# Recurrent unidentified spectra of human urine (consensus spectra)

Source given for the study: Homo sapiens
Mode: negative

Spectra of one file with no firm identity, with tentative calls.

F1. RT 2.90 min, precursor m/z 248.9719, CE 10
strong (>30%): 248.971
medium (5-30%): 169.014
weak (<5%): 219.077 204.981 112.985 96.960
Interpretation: Mass differences fit CO2 to 204.981, SO3 to 169.014. C7H5O8S-; most likely C7H6O8S as [M-H]-. No structure assigned. (p = 0.90).
Candidates for C7H6O8S [M-H]-, with the chance of each: 3,5-dihydroxy-4-(sulfooxy)benzoic acid, O=C(O)c1cc(O)c(OS(=O)(=O)O)c(O)c1: 26%; sulfo 3,4,5-trihydroxybenzoate, O=C(OS(=O)(=O)O)c1cc(O)c(O)c(O)c1: 9%; 3,4-dihydroxy-2-sulfooxybenzoic acid, O=C(O)c1ccc(O)c(O)c1OS(=O)(=O)O (in silico): 3%; not listed: 62%

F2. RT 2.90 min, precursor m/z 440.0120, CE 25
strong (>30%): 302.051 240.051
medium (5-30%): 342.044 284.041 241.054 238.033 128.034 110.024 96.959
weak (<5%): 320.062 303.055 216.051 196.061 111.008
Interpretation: C11H15NNaO14S-; most likely C11H17NO14S as [M+Na-2H]-. No structure assigned. Another ion of the same compound would help confirm this. (p = 0.73)

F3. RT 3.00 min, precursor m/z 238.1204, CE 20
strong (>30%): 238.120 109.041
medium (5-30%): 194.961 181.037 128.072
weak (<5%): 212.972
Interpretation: Fragments: 128.072 C6H10NO2-, 109.041 C5H5N2O-. Ion formula probably C11H16N3O3-. (p = 0.69).
Candidates for C11H17N3O3 [M-H]-, with the chance of each: NC(CCCCNC(=O)c1ccc[nH]1)C(=O)O (in silico): 10%; not listed: 90%

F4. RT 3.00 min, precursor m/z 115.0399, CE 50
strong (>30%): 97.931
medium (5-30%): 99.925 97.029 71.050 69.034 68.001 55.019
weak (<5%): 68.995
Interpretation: Mass differences fit CO2 to 71.050, CH2O2 to 69.034, C2H4O2 to 55.019. Ion formula C5H7O3-; adduct and structure open. Much of the strong signal is not assigned to this ion.

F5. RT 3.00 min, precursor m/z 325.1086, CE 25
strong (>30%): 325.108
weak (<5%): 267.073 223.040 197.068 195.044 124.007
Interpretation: Ion formula probably C19H17O5-.

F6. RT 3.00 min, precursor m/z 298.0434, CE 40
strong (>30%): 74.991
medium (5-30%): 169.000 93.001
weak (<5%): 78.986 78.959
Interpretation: Ranked ion formulas (unconfirmed): C9H16NO6S2-, score 0.41; C12H13ClN3O2S-, score 0.37.

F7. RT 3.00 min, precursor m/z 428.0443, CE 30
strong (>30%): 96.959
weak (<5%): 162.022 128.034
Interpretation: Reads as inorganic or metal-containing ion. (p = 0.80)

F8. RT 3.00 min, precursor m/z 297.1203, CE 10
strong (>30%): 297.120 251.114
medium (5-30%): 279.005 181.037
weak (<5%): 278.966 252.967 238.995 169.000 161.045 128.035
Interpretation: Mass differences fit CH2O2 to 251.114. Ion formula C11H21O9-; adduct and structure open. This scan alone may not settle the call. (p = 0.97)
